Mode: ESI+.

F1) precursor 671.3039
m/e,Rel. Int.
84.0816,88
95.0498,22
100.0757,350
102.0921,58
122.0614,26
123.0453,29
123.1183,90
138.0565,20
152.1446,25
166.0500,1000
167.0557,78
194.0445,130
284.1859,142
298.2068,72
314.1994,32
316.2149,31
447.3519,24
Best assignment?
Low-mass fragments fit 102.0921 C5H12NO+, 100.0757 C5H10NO+, 84.0816 C5H10N+. Eluted at 2.8 min.

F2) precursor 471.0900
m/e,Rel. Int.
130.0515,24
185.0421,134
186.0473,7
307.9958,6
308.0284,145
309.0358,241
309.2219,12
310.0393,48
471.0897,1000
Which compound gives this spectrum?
[M+Na]+ of C21H20O11; probably Kaempferol-3-O-glucoside, O=c1c(OC2OC(CO)C(O)C(O)C2O)c(-c2ccc(O)cc2)oc2cc(O)cc(O)c12 or a near isomer. Eluted at 2.7 min.
Candidates for C21H20O11 [M+Na]+, with the chance of each: Kaempferol-3-O-glucoside, O=c1c(OC2OC(CO)C(O)C(O)C2O)c(-c2ccc(O)cc2)oc2cc(O)cc(O)c12, p=0.82 | kaempferol 3-O-glucofuranoside, O=c1c(OC2OC(C(O)CO)C(O)C2O)c(-c2ccc(O)cc2)oc2cc(O)cc(O)c12, p=0.04 | none of these, p=0.14
Peak assignments: 185.0421 C6H10NaO5+ | 308.0284 C15H9NaO6+• | 309.0358 C15H10NaO6+ | 471.0897 C21H20NaO11+ precursor

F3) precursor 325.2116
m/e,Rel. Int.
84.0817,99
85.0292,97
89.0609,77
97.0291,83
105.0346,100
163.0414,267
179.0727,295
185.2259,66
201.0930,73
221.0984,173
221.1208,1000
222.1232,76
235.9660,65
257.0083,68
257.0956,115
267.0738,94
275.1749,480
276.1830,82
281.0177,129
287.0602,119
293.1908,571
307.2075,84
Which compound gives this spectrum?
Low-mass fragments fit 97.0291 C5H5O2+, 85.0292 C4H5O2+. Eluted at 2.7 min.

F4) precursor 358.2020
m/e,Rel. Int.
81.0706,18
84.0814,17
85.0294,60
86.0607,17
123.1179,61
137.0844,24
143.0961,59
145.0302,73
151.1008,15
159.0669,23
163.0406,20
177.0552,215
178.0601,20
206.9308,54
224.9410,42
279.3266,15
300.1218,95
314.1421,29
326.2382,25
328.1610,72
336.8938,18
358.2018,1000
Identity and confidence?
Best ion formula, uncertain: C21H28NO4+. Eluted at 2.8 min.
Peak assignments: 81.0706 C6H9+ | 84.0814 C5H10N+ | 85.0294 C4H5O2+ | 86.0607 C4H8NO+ | 137.0844 C8H11NO+• | 159.0669 C10H9NO+• | 177.0552 C10H9O3+ | 300.1218 C17H18NO4+ (loss of C4H10) | 358.2018 C21H28NO4+ precursor

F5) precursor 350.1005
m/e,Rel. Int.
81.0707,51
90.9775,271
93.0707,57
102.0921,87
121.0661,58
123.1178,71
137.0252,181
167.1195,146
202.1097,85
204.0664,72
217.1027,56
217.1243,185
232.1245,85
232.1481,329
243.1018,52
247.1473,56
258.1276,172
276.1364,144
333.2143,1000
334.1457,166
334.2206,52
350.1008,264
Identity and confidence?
Best ion formula, uncertain: C18H17NNaO5+. A better scan would help confirm this. Much of the strong signal is not assigned to this ion. Eluted at 2.8 min.

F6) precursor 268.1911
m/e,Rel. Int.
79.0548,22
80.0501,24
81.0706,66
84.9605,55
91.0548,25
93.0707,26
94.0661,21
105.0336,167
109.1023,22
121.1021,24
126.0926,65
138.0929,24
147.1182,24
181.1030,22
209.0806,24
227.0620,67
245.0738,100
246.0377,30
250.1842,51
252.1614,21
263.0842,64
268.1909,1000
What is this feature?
Best ion formula, uncertain: C15H26NO3+. Eluted at 2.8 min.

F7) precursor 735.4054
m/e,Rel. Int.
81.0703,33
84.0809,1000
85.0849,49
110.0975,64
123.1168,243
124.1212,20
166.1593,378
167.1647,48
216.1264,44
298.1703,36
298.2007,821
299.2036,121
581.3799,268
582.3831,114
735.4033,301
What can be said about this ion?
Low-mass fragments fit 166.1593 C11H20N+, 123.1168 C9H15+, 84.0809 C5H10N+. Possible markers: 84.0809 (lysine or pipecolate immonium). Eluted at 2.7 min.

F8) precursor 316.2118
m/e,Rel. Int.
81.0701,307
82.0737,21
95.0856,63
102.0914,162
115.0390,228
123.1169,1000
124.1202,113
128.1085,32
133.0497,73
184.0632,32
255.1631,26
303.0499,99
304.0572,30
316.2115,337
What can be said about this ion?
Ion C16H30NO5+, likely [M+H]+ of C16H29NO5; structure open. Class: Fatty Acyls. Eluted at 2.7 min.
Candidates for C16H29NO5 [M+H]+, with the chance of each: COC(=O)CCC(=O)OC1CC(C)(C)N(CCO)C(C)(C)C1 (in silico), p=0.16 | COC(=O)CCC(=O)OCCN1C(C)(C)CC(O)CC1(C)C, p=0.06 | none of these, p=0.78
Peak assignments: 81.0701 C6H9+ | 95.0856 C7H11+ | 102.0914 C5H12NO+ | 115.0390 C5H7O3+ | 123.1169 C9H15+ | 133.0497 C5H9O4+ | 316.2115 C16H30NO5+ precursor

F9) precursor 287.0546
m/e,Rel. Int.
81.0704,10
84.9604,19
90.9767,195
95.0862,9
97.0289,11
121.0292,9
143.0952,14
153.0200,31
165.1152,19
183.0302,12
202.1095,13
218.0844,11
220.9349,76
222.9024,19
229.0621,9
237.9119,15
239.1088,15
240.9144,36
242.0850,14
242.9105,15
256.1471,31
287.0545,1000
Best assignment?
The ion is C15H11O6+. A better scan would help confirm this. Eluted at 2.8 min.

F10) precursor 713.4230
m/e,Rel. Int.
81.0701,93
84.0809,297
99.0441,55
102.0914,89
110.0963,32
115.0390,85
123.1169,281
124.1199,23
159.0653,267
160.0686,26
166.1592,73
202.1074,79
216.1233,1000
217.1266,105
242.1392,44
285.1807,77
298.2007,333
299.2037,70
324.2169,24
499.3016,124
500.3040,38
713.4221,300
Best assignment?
Best ion formula, uncertain: C36H61N2O12+. Eluted at 2.7 min.
Peak assignments: 81.0701 C6H9+ | 84.0809 C5H10N+ | 99.0441 C5H7O2+ | 102.0914 C5H12NO+ | 115.0390 C5H7O3+ | 123.1169 C9H15+ | 159.0653 C7H11O4+ | 166.1592 C11H20N+ | 202.1074 C9H16NO4+ | 216.1233 C10H18NO4+ | 242.1392 C12H20NO4+ | 285.1807 C14H25N2O4+ | 298.2007 C16H28NO4+ | 499.3016 C25H43N2O8+ | 713.4221 C36H61N2O12+ precursor

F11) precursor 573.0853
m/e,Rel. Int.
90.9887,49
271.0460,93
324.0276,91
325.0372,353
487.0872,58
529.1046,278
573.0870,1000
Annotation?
[M+Na]+ of C24H22O15; a weak lead is Quercetin 3-O-malonylglucoside, O=C(O)CC(=O)OCC1OC(Oc2c(-c3ccc(O)c(O)c3)oc3cc(O)cc(O)c3c2=O)C(O)C(O)C1O or something close to it. A better scan would help confirm this. Eluted at 2.7 min.
Candidates for C24H22O15 [M+Na]+, with the chance of each: O=C(O)CC(=O)OC1C(Oc2c(-c3ccc(O)c(O)c3)oc3cc(O)cc(O)c3c2=O)OC(CO)C(O)C1O, p=0.04 | Quercetin 3-O-malonylglucoside, O=C(O)CC(=O)OCC1OC(Oc2c(-c3ccc(O)c(O)c3)oc3cc(O)cc(O)c3c2=O)C(O)C(O)C1O, p=0.04 | COC(=O)C(=O)OCC1OC(Oc2c(-c3ccc(O)c(O)c3)oc3cc(O)cc(O)c3c2=O)C(O)C(O)C1O, p=0.04 | none of these, p=0.88
Peak assignments: 271.0460 C11H11O8+ | 325.0372 C8H14NaO12+ | 573.0870 C24H22NaO15+ precursor

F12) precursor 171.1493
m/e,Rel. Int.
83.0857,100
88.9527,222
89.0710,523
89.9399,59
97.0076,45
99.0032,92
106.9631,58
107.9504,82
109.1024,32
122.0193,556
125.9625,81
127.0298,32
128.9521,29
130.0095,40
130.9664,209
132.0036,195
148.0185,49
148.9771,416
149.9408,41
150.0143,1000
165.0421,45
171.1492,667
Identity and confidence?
Best ion formula, uncertain: C9H19N2O+. May be an in-source fragment. Much of the strong signal is not assigned to this ion. Eluted at 2.7 min.

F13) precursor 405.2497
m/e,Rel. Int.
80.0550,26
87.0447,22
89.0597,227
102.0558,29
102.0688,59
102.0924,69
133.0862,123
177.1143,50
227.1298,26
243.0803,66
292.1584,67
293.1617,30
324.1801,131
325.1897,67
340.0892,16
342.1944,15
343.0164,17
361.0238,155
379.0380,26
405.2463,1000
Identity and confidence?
Low-mass fragments fit 133.0862 C6H13O3+, 102.0558 C4H8NO2+, 89.0597 C4H9O2+, 87.0447 C4H7O2+. Possible markers: 133.0862 (polyethylene glycol unit), 89.0597 (polyethylene glycol unit). Eluted at 2.7 min.

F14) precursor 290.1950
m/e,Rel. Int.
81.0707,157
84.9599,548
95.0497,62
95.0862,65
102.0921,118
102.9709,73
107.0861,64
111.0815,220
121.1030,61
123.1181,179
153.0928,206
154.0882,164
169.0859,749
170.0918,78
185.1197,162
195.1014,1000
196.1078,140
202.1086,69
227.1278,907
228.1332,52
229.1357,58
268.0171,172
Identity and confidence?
Ion C14H28NO5+, likely [M+NH4]+ of C14H24O5; structure open. Eluted at 2.8 min.

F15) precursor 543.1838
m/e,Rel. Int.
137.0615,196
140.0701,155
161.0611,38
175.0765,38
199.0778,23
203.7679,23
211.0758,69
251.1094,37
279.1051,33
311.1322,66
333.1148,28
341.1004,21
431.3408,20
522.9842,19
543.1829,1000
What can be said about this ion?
Best ion formula, uncertain: C26H32NaO11+. A better scan would help confirm this. Eluted at 2.6 min.

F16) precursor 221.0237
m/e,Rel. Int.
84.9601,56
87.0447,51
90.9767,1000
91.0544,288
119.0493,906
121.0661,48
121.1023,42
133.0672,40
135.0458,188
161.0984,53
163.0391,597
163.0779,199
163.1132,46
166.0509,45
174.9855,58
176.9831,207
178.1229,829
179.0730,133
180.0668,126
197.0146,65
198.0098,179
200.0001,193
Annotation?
Low-mass fragments fit 87.0447 C4H7O2+. Eluted at 2.6 min.

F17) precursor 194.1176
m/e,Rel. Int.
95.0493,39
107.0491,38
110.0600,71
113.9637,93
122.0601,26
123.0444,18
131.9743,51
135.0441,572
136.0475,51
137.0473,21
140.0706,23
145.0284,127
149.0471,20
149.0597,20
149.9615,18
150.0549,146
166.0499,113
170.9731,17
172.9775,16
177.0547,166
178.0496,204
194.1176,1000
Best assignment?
Ion C11H16NO2+, likely [M+H]+ of C11H15NO2; structure open. Eluted at 2.6 min.
Peak assignments: 95.0493 C6H7O+ (loss of C5H9NO) | 107.0491 C7H7O+ (loss of C4H9NO) | 110.0600 C6H8NO+ (loss of C5H8O) | 122.0601 C7H8NO+ (loss of C4H8O) | 135.0441 C8H7O2+ (loss of C3H9N) | 150.0549 C8H8NO2+ (loss of C3H8) | 194.1176 C11H16NO2+ precursor

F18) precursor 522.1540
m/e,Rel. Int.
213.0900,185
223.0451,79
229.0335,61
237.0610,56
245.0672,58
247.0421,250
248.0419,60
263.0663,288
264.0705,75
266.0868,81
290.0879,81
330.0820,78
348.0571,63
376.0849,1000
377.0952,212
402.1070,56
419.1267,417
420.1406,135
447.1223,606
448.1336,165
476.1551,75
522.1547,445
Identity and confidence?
Candidate ion formulas, none certain: C23H28N3O9S+ 0.12. Precursor loses C2H5NO2 to 447.1223. Eluted at 2.7 min.

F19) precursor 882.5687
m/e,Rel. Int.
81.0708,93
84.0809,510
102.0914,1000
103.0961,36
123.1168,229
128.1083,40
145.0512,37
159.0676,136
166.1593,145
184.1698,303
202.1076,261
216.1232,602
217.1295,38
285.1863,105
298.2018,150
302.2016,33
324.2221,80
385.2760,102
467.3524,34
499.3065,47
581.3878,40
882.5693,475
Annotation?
Low-mass fragments fit 166.1593 C11H20N+, 123.1168 C9H15+, 102.0914 C5H12NO+, 84.0809 C5H10N+. Possible markers: 84.0809 (lysine or pipecolate immonium). Eluted at 2.7 min.

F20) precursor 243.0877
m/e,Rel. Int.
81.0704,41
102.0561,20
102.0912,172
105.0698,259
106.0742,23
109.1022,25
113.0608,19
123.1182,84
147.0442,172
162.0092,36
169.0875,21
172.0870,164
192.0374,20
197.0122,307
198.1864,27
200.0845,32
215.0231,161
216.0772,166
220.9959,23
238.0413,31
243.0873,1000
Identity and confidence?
Best ion formula, uncertain: C12H11N4O2+. Eluted at 2.7 min.

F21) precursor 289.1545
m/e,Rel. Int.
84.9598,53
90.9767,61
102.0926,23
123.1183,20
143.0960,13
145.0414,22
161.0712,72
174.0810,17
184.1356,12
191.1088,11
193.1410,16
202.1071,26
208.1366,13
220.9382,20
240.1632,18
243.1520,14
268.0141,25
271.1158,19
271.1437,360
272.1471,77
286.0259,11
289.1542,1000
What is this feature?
Best ion formula, uncertain: C16H21N2O3+. The call may need more than this one scan. Eluted at 2.7 min.
Peak assignments: 161.0712 C9H9N2O+ | 271.1437 C16H19N2O2+ (loss of H2O) | 289.1542 C16H21N2O3+ precursor

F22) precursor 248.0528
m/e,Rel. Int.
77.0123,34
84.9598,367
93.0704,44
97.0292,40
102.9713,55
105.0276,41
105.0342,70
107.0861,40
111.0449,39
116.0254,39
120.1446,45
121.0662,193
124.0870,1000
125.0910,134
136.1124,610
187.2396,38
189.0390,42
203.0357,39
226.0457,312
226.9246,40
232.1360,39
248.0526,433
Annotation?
The ion is C10H11NNaO5+. Another ion of the same compound would help confirm this. Much of the strong signal is not assigned to this ion. Eluted at 2.6 min.

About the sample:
Species: Zea mays with Bacillus subtilis
Acquired on: Q-Exactive
Preparation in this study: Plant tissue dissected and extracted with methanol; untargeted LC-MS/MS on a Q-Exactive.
Material: corn plant tissue
Extract: methanol
Treatment: Bacillus subtilis inoculation
Project: Corn-Bacillus Interaction V
